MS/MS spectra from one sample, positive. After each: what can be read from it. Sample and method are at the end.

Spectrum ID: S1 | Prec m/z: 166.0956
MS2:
#1 x 84.0433; ab 3.9; ion C4H6NO+ (C4H6N2 lost)
#2 x 85.0423; ab 2.6
#3 x 108.0541; ab 2.2
#4 x 110.0724; ab 3.3
#5 x 124.0859; ab 48.5; ion C6H10N3+ (C2H2O lost)
#6 x 125.0709; ab 7.4; ion C6H9N2O+ (C2H3N lost)
#7 x 125.0978; ab 2.6
#8 x 142.9701; ab 1.5
#9 x 148.0920; ab 1.3
#10 x 151.0067; ab 1.6
#11 x 166.0968; ab 100.0; ion precursor
Result: Likely formula C8H11N3O ([M+H]+, ion C8H12N3O+). (p = 0.87). RT = 9.3 min.
Candidates for C8H11N3O [M+H]+, with the chance of each: 8% CC(=O)Nc1ccc(C)c(N)n1 (in silico); 4% CC(=O)Nc1cc(C)cc(N)n1 (in silico); 3% CC(=O)Nc1nc(N)ccc1C (in silico); 85% not listed

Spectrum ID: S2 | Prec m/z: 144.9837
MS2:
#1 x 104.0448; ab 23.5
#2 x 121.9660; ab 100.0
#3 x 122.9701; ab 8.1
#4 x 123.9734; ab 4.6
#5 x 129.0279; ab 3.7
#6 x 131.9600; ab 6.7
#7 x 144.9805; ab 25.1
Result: Best ion formula, uncertain: C5H2N2NaS+. This scan alone may not settle the call. Some main peaks are unassigned, so the spectrum may be mixed. RT = 9.1 min

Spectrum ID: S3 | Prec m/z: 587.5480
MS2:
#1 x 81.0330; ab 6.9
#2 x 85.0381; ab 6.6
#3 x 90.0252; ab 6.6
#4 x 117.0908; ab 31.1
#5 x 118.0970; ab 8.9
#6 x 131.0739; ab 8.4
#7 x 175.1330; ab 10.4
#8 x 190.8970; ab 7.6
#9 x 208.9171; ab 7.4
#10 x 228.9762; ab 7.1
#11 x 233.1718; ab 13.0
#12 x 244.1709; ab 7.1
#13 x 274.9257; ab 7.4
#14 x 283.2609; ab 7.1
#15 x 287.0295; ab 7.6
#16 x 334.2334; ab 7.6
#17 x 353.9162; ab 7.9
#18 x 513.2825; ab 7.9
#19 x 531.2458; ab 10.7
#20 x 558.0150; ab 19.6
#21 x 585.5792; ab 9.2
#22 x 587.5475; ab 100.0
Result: Ion formula C36H72N2NaO2+; adduct and structure open. Another ion of the same compound would help confirm this. RT = 9.1 min

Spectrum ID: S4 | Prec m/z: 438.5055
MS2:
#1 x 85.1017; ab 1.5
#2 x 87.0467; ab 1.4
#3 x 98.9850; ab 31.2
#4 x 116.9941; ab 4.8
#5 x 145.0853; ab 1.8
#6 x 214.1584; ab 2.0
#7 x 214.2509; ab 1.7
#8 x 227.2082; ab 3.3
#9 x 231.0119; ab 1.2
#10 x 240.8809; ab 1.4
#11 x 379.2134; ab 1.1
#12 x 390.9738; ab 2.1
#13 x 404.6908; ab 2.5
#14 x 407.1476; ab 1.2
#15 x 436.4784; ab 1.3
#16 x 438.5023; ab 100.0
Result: Likely inorganic or metal-containing ion. This scan alone may not settle the call. (p = 0.61). RT = 9.1 min

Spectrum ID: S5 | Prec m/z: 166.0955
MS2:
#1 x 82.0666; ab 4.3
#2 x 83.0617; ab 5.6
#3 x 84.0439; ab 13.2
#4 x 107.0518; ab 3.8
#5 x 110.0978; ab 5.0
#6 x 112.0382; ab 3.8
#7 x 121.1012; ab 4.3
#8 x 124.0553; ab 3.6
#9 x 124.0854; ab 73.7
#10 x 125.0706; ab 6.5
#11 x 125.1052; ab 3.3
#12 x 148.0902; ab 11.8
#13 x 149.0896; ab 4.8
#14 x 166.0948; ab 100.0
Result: Mass differences fit C2H2O to 124.0854. Low-mass fragments fit 84.0439 C4H6NO+. Often a marker: 84.0439 (glutamate or glutamine fragment); isomers are possible. RT = 9.1 min

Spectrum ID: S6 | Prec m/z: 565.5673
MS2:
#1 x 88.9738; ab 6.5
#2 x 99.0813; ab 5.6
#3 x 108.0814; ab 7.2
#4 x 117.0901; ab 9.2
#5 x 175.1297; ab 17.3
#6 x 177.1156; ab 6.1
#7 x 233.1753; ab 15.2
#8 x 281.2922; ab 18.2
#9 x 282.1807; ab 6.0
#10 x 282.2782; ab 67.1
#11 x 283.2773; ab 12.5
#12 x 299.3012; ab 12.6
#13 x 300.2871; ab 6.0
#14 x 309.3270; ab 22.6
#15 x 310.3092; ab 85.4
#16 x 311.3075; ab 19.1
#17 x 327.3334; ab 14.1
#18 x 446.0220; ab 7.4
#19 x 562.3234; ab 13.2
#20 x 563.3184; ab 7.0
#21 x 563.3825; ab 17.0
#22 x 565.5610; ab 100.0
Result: Low-mass fragments fit 108.0814 C7H10N+, 99.0813 C6H11O+. Tentative formulas, best first: C36H73N2O2+ (42% of fragment height). RT = 9.1 min

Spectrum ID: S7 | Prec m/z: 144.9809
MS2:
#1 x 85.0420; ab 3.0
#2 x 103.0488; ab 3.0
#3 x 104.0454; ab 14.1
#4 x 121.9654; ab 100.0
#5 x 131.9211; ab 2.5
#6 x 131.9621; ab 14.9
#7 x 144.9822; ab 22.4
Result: Best ion formula, uncertain: C2H7ClO3P+. This scan alone may not settle the call. Some main peaks are unassigned, so the spectrum may be mixed. RT = 9.2 min

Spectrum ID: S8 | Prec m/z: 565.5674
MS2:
#1 x 281.2940; ab 13.7; ion C18H37N2+
#2 x 282.2784; ab 62.2; ion C18H36NO+
#3 x 283.2818; ab 11.2
#4 x 284.2863; ab 1.8
#5 x 299.3045; ab 11.8; ion C18H39N2O+
#6 x 300.3085; ab 3.5
#7 x 309.3265; ab 10.0; ion C20H41N2+
#8 x 310.3098; ab 58.1; ion C20H40NO+
#9 x 311.3136; ab 10.5
#10 x 312.3137; ab 2.0
#11 x 327.3359; ab 12.4; ion C20H43N2O+
#12 x 328.3426; ab 2.2
#13 x 565.5673; ab 100.0; ion precursor
Result: Likely N-[2-(hexadecanoylamino)ethyl]octadecanamide, CCCCCCCCCCCCCCCCCC(=O)NCCNC(=O)CCCCCCCCCCCCCCC or a close isomer (C36H72N2O2, [M+H]+). Likely class: Fatty Acyls. (p = 0.73). RT = 9.2 min.
Candidates for C36H72N2O2 [M+H]+, with the chance of each: 73% N-[2-(hexadecanoylamino)ethyl]octadecanamide, CCCCCCCCCCCCCCCCCC(=O)NCCNC(=O)CCCCCCCCCCCCCCC; 27% not listed

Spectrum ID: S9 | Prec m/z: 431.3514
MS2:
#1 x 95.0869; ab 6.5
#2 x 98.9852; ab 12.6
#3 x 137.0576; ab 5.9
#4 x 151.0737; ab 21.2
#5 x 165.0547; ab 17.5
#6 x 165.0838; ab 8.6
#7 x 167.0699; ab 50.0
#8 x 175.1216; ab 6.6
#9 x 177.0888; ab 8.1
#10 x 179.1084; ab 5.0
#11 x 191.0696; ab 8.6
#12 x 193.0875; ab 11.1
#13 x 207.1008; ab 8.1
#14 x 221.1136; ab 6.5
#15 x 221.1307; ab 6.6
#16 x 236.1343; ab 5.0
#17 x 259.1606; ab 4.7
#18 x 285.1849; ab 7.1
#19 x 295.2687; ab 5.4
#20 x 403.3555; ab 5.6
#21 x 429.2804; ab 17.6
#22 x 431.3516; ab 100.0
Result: Best ion formula, uncertain: C28H47O3+. RT = 9.1 min

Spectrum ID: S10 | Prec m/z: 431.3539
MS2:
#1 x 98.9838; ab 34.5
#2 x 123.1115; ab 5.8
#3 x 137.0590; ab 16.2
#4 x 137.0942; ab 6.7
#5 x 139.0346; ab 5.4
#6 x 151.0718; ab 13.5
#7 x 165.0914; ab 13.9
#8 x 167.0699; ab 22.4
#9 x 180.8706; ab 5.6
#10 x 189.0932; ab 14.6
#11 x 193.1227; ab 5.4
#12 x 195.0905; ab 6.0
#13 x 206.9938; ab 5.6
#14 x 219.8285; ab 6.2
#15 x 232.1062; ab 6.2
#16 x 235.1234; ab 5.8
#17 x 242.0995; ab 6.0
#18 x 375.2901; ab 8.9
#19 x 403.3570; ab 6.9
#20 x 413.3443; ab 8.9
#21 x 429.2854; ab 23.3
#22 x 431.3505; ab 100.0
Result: Best ion formula, uncertain: C28H47O3+. This scan alone may not settle the call. RT = 9.1 min

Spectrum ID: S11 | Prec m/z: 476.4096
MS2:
#1 x 98.9863; ab 14.8
#2 x 137.0102; ab 11.2
#3 x 145.1015; ab 5.5; ion C11H13+
#4 x 147.0783; ab 6.2
#5 x 151.0085; ab 7.8
#6 x 156.0134; ab 5.7
#7 x 167.0684; ab 35.3
#8 x 175.1404; ab 11.2
#9 x 177.1577; ab 5.2
#10 x 193.0833; ab 6.5
#11 x 263.1663; ab 5.7
#12 x 267.1822; ab 5.5
#13 x 312.2970; ab 4.7
#14 x 347.2402; ab 4.9
#15 x 403.3647; ab 7.5
#16 x 431.3488; ab 100.0; ion C28H47O3+ (C2H7N lost)
#17 x 432.3549; ab 24.9
#18 x 433.3591; ab 4.9
#19 x 473.3198; ab 8.8
#20 x 473.3602; ab 6.8
#21 x 474.2818; ab 6.5
#22 x 474.3471; ab 9.4
Result: Best ion formula, uncertain: C30H54NO3+. (p = 0.71). RT = 9.2 min

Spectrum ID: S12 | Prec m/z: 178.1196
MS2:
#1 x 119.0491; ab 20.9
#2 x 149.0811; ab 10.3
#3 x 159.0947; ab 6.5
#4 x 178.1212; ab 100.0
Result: Best ion formula, uncertain: C9H17NNaO+. This scan alone may not settle the call. RT = 9.3 min

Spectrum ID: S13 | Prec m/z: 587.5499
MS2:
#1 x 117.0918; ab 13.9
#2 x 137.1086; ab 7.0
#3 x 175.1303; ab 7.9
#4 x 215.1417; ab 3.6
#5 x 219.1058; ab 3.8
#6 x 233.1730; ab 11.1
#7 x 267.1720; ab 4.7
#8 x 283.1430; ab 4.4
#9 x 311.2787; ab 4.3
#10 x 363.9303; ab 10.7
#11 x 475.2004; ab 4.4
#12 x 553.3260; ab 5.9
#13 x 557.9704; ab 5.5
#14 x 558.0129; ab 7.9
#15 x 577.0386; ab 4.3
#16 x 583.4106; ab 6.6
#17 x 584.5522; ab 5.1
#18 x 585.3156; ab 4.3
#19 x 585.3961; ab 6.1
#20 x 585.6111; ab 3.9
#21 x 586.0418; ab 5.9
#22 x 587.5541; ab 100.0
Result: Low-mass fragments fit 117.0918 C6H13O2+. RT = 9.1 min

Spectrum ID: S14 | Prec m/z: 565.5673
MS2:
#1 x 281.2935; ab 9.0; ion C18H37N2+
#2 x 282.2781; ab 56.4; ion C18H36NO+
#3 x 283.2815; ab 9.9
#4 x 284.2847; ab 1.3
#5 x 299.3060; ab 12.4; ion C18H39N2O+
#6 x 300.3078; ab 2.5
#7 x 309.3253; ab 14.1; ion C20H41N2+
#8 x 310.3095; ab 52.2; ion C20H40NO+
#9 x 311.3124; ab 12.7
#10 x 312.3157; ab 1.6
#11 x 327.3363; ab 12.1; ion C20H43N2O+
#12 x 328.3406; ab 3.6
#13 x 565.5673; ab 100.0; ion precursor
Result: Likely N-[2-(hexadecanoylamino)ethyl]octadecanamide, CCCCCCCCCCCCCCCCCC(=O)NCCNC(=O)CCCCCCCCCCCCCCC or a close isomer (C36H72N2O2, [M+H]+). Likely class: Fatty Acyls. (p = 0.73). RT = 9.2 min.
Candidates for C36H72N2O2 [M+H]+, with the chance of each: 73% N-[2-(hexadecanoylamino)ethyl]octadecanamide, CCCCCCCCCCCCCCCCCC(=O)NCCNC(=O)CCCCCCCCCCCCCCC; 27% not listed

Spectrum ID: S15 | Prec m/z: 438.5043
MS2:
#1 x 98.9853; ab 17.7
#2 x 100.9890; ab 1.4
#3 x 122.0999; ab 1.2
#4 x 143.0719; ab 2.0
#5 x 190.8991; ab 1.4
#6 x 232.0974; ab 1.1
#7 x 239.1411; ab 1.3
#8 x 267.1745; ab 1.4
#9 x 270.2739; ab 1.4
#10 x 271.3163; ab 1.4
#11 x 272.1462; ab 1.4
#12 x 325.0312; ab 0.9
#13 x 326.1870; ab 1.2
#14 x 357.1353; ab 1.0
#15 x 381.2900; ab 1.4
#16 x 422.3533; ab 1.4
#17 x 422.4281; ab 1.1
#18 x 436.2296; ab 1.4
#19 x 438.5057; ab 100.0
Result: Likely inorganic or metal-containing ion. This scan alone may not settle the call. (p = 0.62). RT = 9.3 min

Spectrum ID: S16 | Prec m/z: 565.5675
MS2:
#1 x 281.2933; ab 11.4; ion C18H37N2+
#2 x 282.2780; ab 60.2; ion C18H36NO+
#3 x 283.2807; ab 10.0
#4 x 299.3048; ab 12.2; ion C18H39N2O+
#5 x 309.3239; ab 12.0; ion C20H41N2+
#6 x 310.3102; ab 62.3; ion C20H40NO+
#7 x 311.3118; ab 10.2
#8 x 327.3373; ab 15.1; ion C20H43N2O+
#9 x 328.3382; ab 3.6
#10 x 329.3406; ab 1.3
#11 x 565.5669; ab 100.0; ion precursor
Result: Likely N-[2-(hexadecanoylamino)ethyl]octadecanamide, CCCCCCCCCCCCCCCCCC(=O)NCCNC(=O)CCCCCCCCCCCCCCC or a close isomer (C36H72N2O2, [M+H]+). Likely class: Fatty Acyls. (p = 0.73). RT = 9.2 min.
Candidates for C36H72N2O2 [M+H]+, with the chance of each: 73% N-[2-(hexadecanoylamino)ethyl]octadecanamide, CCCCCCCCCCCCCCCCCC(=O)NCCNC(=O)CCCCCCCCCCCCCCC; 27% not listed

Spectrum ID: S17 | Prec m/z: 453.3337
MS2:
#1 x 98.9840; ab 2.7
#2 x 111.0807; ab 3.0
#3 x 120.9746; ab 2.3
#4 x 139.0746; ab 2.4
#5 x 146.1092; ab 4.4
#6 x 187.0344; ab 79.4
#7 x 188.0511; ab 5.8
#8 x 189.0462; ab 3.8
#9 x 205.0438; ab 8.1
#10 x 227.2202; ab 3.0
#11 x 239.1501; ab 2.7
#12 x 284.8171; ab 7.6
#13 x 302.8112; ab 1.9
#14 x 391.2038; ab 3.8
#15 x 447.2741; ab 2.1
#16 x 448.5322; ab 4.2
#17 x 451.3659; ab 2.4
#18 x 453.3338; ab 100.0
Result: Best ion formula, uncertain: C30H45O3+. This scan alone may not settle the call. RT = 9.2 min

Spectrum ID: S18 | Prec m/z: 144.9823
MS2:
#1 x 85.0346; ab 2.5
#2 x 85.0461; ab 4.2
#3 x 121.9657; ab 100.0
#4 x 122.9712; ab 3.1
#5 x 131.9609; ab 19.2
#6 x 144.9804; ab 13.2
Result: Likely inorganic or metal-containing ion. (p = 0.80). RT = 9.2 min

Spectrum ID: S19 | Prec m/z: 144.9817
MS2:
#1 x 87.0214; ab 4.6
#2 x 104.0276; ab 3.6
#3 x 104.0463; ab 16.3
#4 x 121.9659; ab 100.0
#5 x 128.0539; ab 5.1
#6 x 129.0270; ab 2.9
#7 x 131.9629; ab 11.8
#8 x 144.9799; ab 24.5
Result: Likely inorganic or metal-containing ion. (p = 0.80). RT = 9.1 min

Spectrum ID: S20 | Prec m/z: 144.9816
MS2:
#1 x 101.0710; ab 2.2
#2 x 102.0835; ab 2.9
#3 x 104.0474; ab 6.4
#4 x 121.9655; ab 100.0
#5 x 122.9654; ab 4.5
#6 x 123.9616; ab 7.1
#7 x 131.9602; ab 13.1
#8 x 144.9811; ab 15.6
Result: Likely inorganic or metal-containing ion. (p = 0.80). RT = 9.3 min

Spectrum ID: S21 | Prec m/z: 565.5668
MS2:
#1 x 281.2934; ab 13.0; ion C18H37N2+
#2 x 282.2780; ab 57.9; ion C18H36NO+
#3 x 283.2807; ab 14.1
#4 x 284.2841; ab 1.4
#5 x 299.3051; ab 13.4; ion C18H39N2O+
#6 x 300.3059; ab 2.8
#7 x 309.3257; ab 11.4; ion C20H41N2+
#8 x 310.3098; ab 62.0; ion C20H40NO+
#9 x 311.3127; ab 13.2
#10 x 312.3188; ab 1.3
#11 x 327.3359; ab 12.4; ion C20H43N2O+
#12 x 328.3361; ab 1.7
#13 x 547.5547; ab 1.6
#14 x 565.5667; ab 100.0; ion precursor
Result: Likely N-[2-(hexadecanoylamino)ethyl]octadecanamide, CCCCCCCCCCCCCCCCCC(=O)NCCNC(=O)CCCCCCCCCCCCCCC or a close isomer (C36H72N2O2, [M+H]+). Likely class: Fatty Acyls. (p = 0.73). RT = 9.2 min.
Candidates for C36H72N2O2 [M+H]+, with the chance of each: 73% N-[2-(hexadecanoylamino)ethyl]octadecanamide, CCCCCCCCCCCCCCCCCC(=O)NCCNC(=O)CCCCCCCCCCCCCCC; 27% not listed

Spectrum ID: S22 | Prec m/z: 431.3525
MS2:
#1 x 85.1011; ab 10.0; ion C6H13+
#2 x 97.1008; ab 4.1; ion C7H13+
#3 x 98.9807; ab 11.9
#4 x 119.0863; ab 5.5; ion C9H11+
#5 x 137.0634; ab 7.7
#6 x 151.0753; ab 14.0; ion C9H11O2+
#7 x 164.1217; ab 5.3
#8 x 167.0699; ab 49.3; ion C9H11O3+
#9 x 168.0697; ab 4.1
#10 x 179.0717; ab 7.2
#11 x 189.0895; ab 8.7; ion C12H13O2+
#12 x 193.0849; ab 10.0; ion C11H13O3+
#13 x 203.1050; ab 8.2; ion C13H15O2+
#14 x 205.1192; ab 5.0
#15 x 207.0989; ab 20.8
#16 x 219.1398; ab 6.6
#17 x 221.1264; ab 8.1
#18 x 333.2546; ab 4.3
#19 x 341.8855; ab 5.3
#20 x 403.3557; ab 5.3; ion C27H47O2+ (CO lost)
#21 x 429.3145; ab 17.1
#22 x 431.3515; ab 100.0; ion precursor
Result: Best ion formula, uncertain: C28H47O3+. (p = 0.87). RT = 9.2 min

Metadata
Study organism: Homo sapiens
MS platform: maXis
Study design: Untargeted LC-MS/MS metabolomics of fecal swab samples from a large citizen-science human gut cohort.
Project: AmericanGut3K dataset
Keywords: Fecal
MassIVE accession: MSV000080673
